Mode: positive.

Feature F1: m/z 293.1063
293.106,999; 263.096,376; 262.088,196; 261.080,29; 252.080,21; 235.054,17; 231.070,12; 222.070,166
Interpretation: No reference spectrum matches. Ranked ion formulas (unconfirmed): C13H17N4O2S+ 0.32. Precursor loses CH2O to 263.096. tR 2.5 min.

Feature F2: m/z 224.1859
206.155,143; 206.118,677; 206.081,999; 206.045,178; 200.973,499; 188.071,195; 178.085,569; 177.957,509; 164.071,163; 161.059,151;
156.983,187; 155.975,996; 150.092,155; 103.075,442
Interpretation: Best ion formula, uncertain: C10H26NO4+. This spectrum alone may not be enough to confirm it. tR 2.5 min.

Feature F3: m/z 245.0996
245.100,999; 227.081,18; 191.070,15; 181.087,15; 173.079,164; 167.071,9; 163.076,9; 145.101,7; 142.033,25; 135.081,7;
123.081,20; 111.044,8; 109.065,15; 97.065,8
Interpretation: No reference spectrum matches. Ranked ion formulas (unconfirmed): C9H18NaO6+ 0.11. By mass alone: 109.065 C7H9O+. tR 2.5 min.

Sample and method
Organism or sample type: Pseudo-nitzschia subpacifica
MS platform: Q-Exactive
Preparation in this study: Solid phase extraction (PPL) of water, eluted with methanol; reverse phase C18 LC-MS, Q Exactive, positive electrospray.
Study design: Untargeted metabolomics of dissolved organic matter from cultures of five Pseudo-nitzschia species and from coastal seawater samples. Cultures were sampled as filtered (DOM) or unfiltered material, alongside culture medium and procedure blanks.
Material: culture dissolved organic matter
Extract: filtered (DOM)
Study: Pseudonitzschia Metabolomes
